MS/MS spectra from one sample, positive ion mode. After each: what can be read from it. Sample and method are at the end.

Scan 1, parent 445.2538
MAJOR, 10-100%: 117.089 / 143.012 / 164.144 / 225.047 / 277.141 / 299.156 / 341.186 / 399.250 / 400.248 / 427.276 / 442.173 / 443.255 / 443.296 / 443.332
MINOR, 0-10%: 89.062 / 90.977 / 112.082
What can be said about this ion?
Best ion formula, uncertain: C33H33O+. Possibly formed in the source. Elutes at 568 s.

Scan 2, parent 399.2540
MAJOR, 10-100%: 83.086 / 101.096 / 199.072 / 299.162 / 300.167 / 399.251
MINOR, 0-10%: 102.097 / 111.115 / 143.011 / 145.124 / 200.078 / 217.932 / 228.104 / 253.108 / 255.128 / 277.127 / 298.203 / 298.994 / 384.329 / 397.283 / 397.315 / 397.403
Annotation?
[M+H]+ of C18H39O7P; best candidate, uncertain: Tri(butoxyethyl)phosphate, CCCCOCCOP(=O)(OCCOCCCC)OCCOCCCC. Likely class: Organic phosphoric acids and derivatives. (p = 0.65). Elutes at 541 s.
Peak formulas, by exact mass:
- 83.086: C6H11+
- 101.096: C6H13O+
- 199.072: C6H16O5P+
- 299.162: C12H28O6P+
- 399.251: C18H40O7P+ precursor
Candidates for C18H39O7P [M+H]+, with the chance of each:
- Tri(butoxyethyl)phosphate, CCCCOCCOP(=O)(OCCOCCCC)OCCOCCCC: 65%
- tris[2-(2-methylpropoxy)ethyl] phosphate, CC(C)COCCOP(=O)(OCCOCC(C)C)OCCOCC(C)C: 3%
- none of these: 32%

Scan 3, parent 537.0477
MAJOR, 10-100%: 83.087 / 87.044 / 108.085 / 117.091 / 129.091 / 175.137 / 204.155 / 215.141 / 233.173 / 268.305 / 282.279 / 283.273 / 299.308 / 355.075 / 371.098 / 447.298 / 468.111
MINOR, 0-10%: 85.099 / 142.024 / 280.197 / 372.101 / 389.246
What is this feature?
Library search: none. Formula: undetermined. Small ions: 117.091 C6H13O2+, 87.044 C4H7O2+. Elutes at 522 s.

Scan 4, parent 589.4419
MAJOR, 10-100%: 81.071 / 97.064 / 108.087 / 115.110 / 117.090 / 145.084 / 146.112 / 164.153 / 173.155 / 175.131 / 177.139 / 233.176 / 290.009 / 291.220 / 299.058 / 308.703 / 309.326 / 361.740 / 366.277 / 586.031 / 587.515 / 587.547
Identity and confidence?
Best ion formula, uncertain: C36H61O6+. A better scan would help confirm this. Elutes at 522 s.

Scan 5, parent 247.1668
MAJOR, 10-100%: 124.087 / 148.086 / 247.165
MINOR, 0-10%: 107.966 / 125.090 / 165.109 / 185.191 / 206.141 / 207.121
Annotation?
Best ion formula, uncertain: C11H23N2O4+. A better scan would help confirm this. (p = 0.75). Elutes at 544 s.

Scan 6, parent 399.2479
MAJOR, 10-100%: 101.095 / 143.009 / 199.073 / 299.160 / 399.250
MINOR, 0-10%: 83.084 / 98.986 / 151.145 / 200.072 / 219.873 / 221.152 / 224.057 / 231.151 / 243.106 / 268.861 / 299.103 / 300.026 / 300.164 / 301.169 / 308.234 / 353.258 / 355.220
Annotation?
Likely Tri(butoxyethyl)phosphate, CCCCOCCOP(=O)(OCCOCCCC)OCCOCCCC (C18H39O7P, [M+H]+). Likely class: Organic phosphoric acids and derivatives. A better scan would help confirm this. (p = 0.79). Elutes at 542 s.
Peak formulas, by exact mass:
- 101.095: C6H13O+
- 143.009: C2H8O5P+
- 199.073: C6H16O5P+
- 299.160: C12H28O6P+
- 399.250: C18H40O7P+ precursor
Candidates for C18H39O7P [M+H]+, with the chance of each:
- Tri(butoxyethyl)phosphate, CCCCOCCOP(=O)(OCCOCCCC)OCCOCCCC: 79%
- none of these: 21%

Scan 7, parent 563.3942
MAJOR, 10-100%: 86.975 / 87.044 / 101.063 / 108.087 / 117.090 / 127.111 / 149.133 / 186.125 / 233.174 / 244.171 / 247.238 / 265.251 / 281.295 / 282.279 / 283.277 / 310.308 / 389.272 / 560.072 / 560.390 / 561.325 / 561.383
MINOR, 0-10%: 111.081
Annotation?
Best ion formula, uncertain: C33H55O7+. A better scan would help confirm this. Much of the strong signal is not assigned to this ion. Elutes at 530 s.

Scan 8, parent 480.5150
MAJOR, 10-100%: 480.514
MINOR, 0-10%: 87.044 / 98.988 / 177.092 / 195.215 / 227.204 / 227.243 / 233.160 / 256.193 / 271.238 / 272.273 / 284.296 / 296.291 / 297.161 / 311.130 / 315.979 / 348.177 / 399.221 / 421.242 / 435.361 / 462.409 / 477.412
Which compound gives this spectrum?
Best ion formula, uncertain: C32H66NO+. A better scan would help confirm this. Elutes at 564 s.

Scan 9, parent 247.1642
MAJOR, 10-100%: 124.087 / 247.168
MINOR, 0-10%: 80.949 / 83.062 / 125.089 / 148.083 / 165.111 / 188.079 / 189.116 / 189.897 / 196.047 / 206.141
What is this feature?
Best ion formula, uncertain: C11H23N2O4+. A better scan would help confirm this. (p = 0.74). Elutes at 571 s.
Peak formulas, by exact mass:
- 165.111: C7H17O4+ loss of C4H6N2
- 247.168: C11H23N2O4+ precursor

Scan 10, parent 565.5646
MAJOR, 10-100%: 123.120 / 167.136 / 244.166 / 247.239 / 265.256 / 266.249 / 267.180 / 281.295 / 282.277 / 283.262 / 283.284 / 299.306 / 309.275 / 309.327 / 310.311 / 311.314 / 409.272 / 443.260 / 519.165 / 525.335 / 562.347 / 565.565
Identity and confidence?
Ion formula C36H73N2O2+; adduct and structure open. A better scan would help confirm this. Elutes at 532 s.

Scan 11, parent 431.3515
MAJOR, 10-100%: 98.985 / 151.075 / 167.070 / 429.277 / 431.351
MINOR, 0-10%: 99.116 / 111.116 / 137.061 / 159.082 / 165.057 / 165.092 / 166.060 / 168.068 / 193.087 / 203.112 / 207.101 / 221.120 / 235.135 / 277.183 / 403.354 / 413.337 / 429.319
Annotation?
Best ion formula, uncertain: C28H47O3+. A better scan would help confirm this. (p = 0.88). Elutes at 551 s.
Peak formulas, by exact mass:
- 99.116: C7H15+
- 111.116: C8H15+
- 151.075: C9H11O2+
- 165.092: C10H13O2+
- 167.070: C9H11O3+
- 207.101: C12H15O3+
- 431.351: C28H47O3+ precursor

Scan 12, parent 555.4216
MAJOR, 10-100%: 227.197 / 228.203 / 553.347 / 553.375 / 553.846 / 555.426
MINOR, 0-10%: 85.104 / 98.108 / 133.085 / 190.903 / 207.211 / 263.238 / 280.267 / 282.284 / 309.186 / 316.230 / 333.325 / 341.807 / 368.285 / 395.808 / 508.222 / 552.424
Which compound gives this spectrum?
Best ion formula, uncertain: C30H60NaO7+. A better scan would help confirm this. Elutes at 521 s.

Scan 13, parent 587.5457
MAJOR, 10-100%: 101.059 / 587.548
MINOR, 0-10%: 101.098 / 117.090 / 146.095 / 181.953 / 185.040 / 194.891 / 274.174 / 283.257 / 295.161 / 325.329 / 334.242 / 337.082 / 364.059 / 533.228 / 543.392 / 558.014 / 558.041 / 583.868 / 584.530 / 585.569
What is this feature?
Best ion formula, uncertain: C36H72N2NaO2+. Another ion of the same compound would help confirm this. Elutes at 539 s.

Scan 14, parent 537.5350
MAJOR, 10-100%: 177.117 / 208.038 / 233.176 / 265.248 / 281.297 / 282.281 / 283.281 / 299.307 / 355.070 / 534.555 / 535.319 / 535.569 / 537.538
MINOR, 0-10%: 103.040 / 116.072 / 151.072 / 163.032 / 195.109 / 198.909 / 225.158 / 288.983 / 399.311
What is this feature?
Best ion formula, uncertain: C34H69N2O2+. Elutes at 557 s.

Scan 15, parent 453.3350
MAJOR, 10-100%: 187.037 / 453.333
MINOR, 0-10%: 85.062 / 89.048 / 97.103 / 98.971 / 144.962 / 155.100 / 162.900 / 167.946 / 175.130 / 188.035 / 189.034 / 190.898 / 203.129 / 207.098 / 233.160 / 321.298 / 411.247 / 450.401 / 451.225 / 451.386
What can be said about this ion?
Best ion formula, uncertain: C30H45O3+. A better scan would help confirm this. Elutes at 549 s.

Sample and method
Organism or sample type: Homo sapiens
MS platform: maXis impact HD
Material: stool (fecal swab)
Extract: 90% ethanol-water
Method: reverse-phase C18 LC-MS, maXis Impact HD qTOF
Dataset: American Gut Phase 1 - Metabolomics
Keywords: human, stool, fecal, metabolome
